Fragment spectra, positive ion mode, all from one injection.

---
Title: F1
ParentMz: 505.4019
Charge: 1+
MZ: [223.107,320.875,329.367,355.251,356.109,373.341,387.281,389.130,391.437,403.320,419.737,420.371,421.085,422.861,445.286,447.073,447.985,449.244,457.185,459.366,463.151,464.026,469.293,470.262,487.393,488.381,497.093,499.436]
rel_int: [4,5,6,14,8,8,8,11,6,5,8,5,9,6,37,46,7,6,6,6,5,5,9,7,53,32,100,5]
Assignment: Ion formula probably C30H53N2O4+. A better scan would help confirm this. Retention time: 1869 s.

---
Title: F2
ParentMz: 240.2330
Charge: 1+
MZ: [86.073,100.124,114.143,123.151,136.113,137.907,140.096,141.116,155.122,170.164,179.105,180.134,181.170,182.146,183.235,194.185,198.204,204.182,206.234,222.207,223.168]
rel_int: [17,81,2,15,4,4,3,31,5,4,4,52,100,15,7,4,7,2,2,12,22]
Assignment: Ion formula probably C15H30NO+. A better scan would help confirm this. Retention time: 1873 s.

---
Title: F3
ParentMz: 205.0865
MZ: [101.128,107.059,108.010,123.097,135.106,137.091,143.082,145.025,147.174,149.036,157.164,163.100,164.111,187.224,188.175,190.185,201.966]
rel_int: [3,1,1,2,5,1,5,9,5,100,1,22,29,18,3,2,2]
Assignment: Ion formula probably C12H13O3+. A better scan would help confirm this. Much of the strong signal is not assigned to this ion. Retention time: 1877 s.

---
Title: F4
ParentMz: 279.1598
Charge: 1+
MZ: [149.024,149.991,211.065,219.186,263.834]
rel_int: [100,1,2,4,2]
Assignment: Ion C16H23O4+, likely [M+H]+ of C16H22O4; structure open. Retention time: 1883 s.
Ranked candidates for C16H22O4 [M+H]+: Dibutyl phthalate, CCCCOC(=O)c1ccccc1C(=O)OCCCC 0.30; Octyl hydrogen phthalate, CCCCCCCCOC(=O)c1ccccc1C(=O)O 0.07; Diisobutyl phthalate, CC(C)COC(=O)c1ccccc1C(=O)OCC(C)C 0.06; something else 0.57
Peak formulas, by exact mass: 149.024 C8H5O3+ (loss of C8H18O)

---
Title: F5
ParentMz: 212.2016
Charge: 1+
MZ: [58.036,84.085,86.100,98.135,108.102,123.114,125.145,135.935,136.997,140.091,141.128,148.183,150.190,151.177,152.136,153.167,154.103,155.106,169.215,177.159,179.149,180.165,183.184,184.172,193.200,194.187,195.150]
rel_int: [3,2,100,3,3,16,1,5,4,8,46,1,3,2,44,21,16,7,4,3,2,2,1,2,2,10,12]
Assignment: Ion formula probably C13H26NO+. Retention time: 1888 s.

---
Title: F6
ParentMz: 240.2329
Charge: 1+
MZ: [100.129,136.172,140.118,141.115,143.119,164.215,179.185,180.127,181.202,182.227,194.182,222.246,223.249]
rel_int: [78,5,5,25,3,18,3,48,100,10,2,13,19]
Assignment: Ion formula probably C15H30NO+. A better scan would help confirm this. Retention time: 1896 s.

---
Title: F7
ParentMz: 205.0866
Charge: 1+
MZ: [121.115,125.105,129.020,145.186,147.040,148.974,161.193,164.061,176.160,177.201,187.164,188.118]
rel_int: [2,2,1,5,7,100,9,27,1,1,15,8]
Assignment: Ion formula probably C12H13O3+. A better scan would help confirm this. Much of the strong signal is not assigned to this ion. Retention time: 1900 s.

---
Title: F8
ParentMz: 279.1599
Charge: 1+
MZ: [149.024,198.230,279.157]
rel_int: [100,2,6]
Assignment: Ion C16H23O4+, likely [M+H]+ of C16H22O4; structure open. A better scan would help confirm this. Retention time: 1906 s.
Ranked candidates for C16H22O4 [M+H]+: Dibutyl phthalate, CCCCOC(=O)c1ccccc1C(=O)OCCCC 0.30; Diisobutyl phthalate, CC(C)COC(=O)c1ccccc1C(=O)OCC(C)C 0.05; Octyl hydrogen phthalate, CCCCCCCCOC(=O)c1ccccc1C(=O)O 0.04; something else 0.61
Peak formulas, by exact mass: 149.024 C8H5O3+ (loss of C8H18O); 279.157 C16H23O4+ (precursor)

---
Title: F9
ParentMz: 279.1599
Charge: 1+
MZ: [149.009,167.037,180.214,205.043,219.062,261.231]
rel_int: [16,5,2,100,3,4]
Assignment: Composition C16H23O4+; not identified further. A better scan would help confirm this. Much of the strong signal is not assigned to this ion. Retention time: 1907 s.

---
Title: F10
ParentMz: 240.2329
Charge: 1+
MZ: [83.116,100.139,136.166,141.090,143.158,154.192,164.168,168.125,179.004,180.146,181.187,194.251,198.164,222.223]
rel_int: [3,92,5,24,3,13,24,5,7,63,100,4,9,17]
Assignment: Ion formula probably C15H30NO+. Retention time: 1908 s.

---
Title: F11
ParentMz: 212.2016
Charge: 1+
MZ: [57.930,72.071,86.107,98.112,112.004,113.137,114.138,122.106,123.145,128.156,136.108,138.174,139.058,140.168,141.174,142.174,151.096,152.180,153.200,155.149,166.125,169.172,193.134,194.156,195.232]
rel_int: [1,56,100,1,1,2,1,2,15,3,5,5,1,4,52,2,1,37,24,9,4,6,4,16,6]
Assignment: Ion formula probably C13H26NO+. Retention time: 1911 s.

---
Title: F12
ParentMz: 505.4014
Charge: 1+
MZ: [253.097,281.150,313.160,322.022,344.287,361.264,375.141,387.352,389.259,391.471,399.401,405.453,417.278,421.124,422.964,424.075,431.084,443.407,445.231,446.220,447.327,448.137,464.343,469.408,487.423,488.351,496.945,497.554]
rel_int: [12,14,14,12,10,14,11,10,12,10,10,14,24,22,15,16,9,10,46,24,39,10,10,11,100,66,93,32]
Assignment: Ion formula probably C30H53N2O4+. A better scan would help confirm this. Retention time: 1915 s.

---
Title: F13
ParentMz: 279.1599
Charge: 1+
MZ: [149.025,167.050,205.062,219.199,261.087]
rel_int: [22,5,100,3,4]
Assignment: Ion formula probably C16H23O4+. Much of the strong signal is not assigned to this ion. Retention time: 1918 s.

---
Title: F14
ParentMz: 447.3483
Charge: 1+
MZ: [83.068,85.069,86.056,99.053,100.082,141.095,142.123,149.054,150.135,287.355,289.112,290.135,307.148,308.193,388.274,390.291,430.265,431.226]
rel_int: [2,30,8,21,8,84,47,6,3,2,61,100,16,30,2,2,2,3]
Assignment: Ion formula probably C28H47O4+. A better scan would help confirm this. Much of the strong signal is not assigned to this ion. Retention time: 1919 s.

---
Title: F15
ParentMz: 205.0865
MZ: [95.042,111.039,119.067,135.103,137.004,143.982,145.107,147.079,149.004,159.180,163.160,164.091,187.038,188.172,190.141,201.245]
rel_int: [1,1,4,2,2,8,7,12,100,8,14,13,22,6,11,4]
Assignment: Ion formula probably C12H13O3+. A better scan would help confirm this. Much of the strong signal is not assigned to this ion. Retention time: 1923 s.

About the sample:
Organism: Homo sapiens
Acquired on: LTQ Velos ETD
This injection: clinical group: reference population (no known metabolic disease); method: lipidomics LC-MS/MS positive mode; material: cerebrospinal fluid
Study: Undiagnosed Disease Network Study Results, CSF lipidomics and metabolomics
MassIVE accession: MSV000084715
